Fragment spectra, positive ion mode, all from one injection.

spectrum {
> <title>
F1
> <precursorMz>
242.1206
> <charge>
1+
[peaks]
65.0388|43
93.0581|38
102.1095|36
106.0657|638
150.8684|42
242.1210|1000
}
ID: Ion C12H20NO2S+, likely [M+H]+ of C12H19NO2S; structure open. Class: Benzene and substituted derivatives. A better scan would help confirm this. Retention 141 s. Energy setting: 40.
Peak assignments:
m/z 65.0388 C5H5+
m/z 106.0657 C7H8N+
m/z 242.1210 precursor

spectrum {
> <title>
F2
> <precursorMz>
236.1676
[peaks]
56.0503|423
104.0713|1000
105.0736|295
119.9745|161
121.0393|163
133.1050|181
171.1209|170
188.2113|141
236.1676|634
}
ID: Candidate ion formulas, none certain: C11H26NO2S+, score 0.68. Under C11H26NO2S+: fragments: 171.1209 C10H19S+, 133.1050 C7H17S+, 104.0713 C4H10NO2+, 56.0503 C3H6N+. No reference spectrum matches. Retention 139 s. Energy setting: 40.

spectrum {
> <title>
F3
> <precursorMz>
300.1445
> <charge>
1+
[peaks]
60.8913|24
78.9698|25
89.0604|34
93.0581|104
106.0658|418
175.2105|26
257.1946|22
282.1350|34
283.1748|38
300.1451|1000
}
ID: Candidate ion formulas, none certain: C14H22NO6+, score 0.89. If right, neutral C14H21NO6, [M+H]+. Under C14H22NO6+: fragment formulas: 282.1350 C14H20NO5+, 106.0658 C7H8N+, 89.0604 C4H9O2+. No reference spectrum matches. Retention 144 s. Energy setting: 40.

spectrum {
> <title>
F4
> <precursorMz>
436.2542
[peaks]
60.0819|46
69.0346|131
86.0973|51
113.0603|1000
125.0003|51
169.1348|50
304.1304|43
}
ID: [M+NH4]+ of C20H34O9; best candidate, uncertain: C=C(C)C(=O)OCCOCCOCCOCCOCCOCCOC(=O)C(=C)C. A better scan would help confirm this. Retention 144 s. Energy setting: 40.
Peak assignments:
m/z 69.0346 C4H5O+
m/z 113.0603 C6H9O2+
Chance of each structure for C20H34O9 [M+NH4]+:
56% C=C(C)C(=O)OCCOCCOCCOCCOCCOCCOC(=O)C(=C)C
44% other

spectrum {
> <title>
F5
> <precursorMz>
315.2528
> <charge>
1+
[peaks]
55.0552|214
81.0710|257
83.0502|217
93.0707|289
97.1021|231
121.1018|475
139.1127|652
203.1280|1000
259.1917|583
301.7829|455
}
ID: Likely Dibutyl sebacate, CCCCOC(=O)CCCCCCCCC(=O)OCCCC (C18H34O4, [M+H]+). Class: Fatty Acyls. Retention 142 s. Energy setting: 40.
Peak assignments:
m/z 55.0552 C4H7+
m/z 81.0710 C6H9+
m/z 83.0502 C5H7O+
m/z 93.0707 C7H9+
m/z 97.1021 C7H13+
m/z 121.1018 C9H13+
m/z 139.1127 C9H15O+
m/z 259.1917 C14H27O4+ (piece *OC(=O)CCCCCCCCC(=O)OCCCC)
Chance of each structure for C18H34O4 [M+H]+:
87% Dibutyl sebacate, CCCCOC(=O)CCCCCCCCC(=O)OCCCC
13% other

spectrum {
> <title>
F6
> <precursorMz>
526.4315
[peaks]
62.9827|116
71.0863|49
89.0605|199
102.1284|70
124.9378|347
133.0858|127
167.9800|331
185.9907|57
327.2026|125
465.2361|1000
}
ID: The ion is C27H60NO8+. A better scan would help confirm this. Some main peaks are unassigned, so the spectrum may be mixed. The spectrum may be mixed. Retention 144 s. Energy setting: 40.

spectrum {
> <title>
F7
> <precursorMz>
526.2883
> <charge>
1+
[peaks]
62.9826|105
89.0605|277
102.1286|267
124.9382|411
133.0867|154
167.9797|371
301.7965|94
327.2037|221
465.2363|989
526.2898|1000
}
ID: Small ions: 133.0867 C6H13O3+, 102.1286 C6H16N+, 89.0605 C4H9O2+. Often a marker: 133.0867 (polyethylene glycol unit), 89.0605 (polyethylene glycol unit); isomers are possible. No confident formula. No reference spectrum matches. Retention 145 s. Energy setting: 40.

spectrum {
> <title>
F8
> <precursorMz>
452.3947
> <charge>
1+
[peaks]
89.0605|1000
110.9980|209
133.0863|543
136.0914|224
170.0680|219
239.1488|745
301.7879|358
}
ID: Tentative composition C24H54NO6+. A better scan would help confirm this. Retention 141 s. Energy setting: 40.

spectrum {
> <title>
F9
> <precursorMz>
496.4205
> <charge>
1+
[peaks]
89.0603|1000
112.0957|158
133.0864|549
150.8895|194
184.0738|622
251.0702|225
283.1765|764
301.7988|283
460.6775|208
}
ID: Small ions: 133.0864 C6H13O3+, 89.0603 C4H9O2+. Often a marker: 133.0864 (polyethylene glycol unit), 89.0603 (polyethylene glycol unit); isomers are possible. No confident formula. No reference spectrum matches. Retention 143 s. Energy setting: 40.

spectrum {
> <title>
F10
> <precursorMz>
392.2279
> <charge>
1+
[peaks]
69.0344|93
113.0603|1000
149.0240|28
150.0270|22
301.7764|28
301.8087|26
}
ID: Tentatively C=C(C)C(=O)OCCOCCOCCOCCOCCOC(=O)C(=C)C or a related isomer (C18H30O8, [M+NH4]+). Retention 143 s. Energy setting: 40.
Peak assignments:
m/z 69.0344 C4H5O+
m/z 113.0603 C6H9O2+
Chance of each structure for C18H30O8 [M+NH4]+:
37% C=C(C)C(=O)OCCOCCOCCOCCOCCOC(=O)C(=C)C
63% other

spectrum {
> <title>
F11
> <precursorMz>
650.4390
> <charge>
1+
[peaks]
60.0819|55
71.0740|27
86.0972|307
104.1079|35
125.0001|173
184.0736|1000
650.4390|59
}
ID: Probably PC 25:1;O, C33H65NO9P, as [M]+. Retention 142 s. Energy setting: 40.
Peak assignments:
m/z 60.0819 C3H10N+
m/z 86.0972 C5H12N+
m/z 125.0001 C2H6O4P+
m/z 184.0736 C5H15NO4P+
m/z 650.4390 precursor

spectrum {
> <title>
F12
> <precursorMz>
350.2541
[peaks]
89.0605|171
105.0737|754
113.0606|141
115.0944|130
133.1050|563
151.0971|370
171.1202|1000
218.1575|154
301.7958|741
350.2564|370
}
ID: Small ions: 113.0606 C6H9O2+, 89.0605 C4H9O2+. Often a marker: 89.0605 (polyethylene glycol unit); isomers are possible. No confident formula. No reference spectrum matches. Retention 143 s. Energy setting: 40.

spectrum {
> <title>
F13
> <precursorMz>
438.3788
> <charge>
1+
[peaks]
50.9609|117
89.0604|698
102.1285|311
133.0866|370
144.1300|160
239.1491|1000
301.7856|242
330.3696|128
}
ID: Tentative composition C23H52NO6+. A better scan would help confirm this. Retention 142 s. Energy setting: 40.

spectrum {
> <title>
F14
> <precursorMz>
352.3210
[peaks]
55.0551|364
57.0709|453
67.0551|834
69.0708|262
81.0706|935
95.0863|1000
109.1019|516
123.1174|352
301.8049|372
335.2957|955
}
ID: Ion C22H42NO2+, likely [M+NH4]+ of C22H38O2; structure open. Class: Fatty Acyls. Retention 141 s. Energy setting: 40.
Peak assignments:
m/z 55.0551 C4H7+
m/z 57.0709 C4H9+
m/z 67.0551 C5H7+
m/z 69.0708 C5H9+
m/z 81.0706 C6H9+
m/z 95.0863 C7H11+
m/z 109.1019 C8H13+
m/z 123.1174 C9H15+
m/z 335.2957 C22H39O2+

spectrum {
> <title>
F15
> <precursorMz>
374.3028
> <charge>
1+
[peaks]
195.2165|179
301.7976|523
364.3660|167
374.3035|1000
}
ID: The ion is C22H41NNaO2+. Another ion of the same compound would help confirm this. Retention 142 s. Energy setting: 40.

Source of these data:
Organism or sample type: Homo sapiens
MS platform: Thermo Q Exactive HF hybrid Orbitrap
Study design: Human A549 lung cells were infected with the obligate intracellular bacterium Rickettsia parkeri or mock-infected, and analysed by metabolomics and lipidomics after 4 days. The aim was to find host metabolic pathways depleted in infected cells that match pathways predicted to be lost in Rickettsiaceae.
Time: 4 days
Material: A549 cells
Treatment: mock infection (DMEM only)
Strain: A549
Project: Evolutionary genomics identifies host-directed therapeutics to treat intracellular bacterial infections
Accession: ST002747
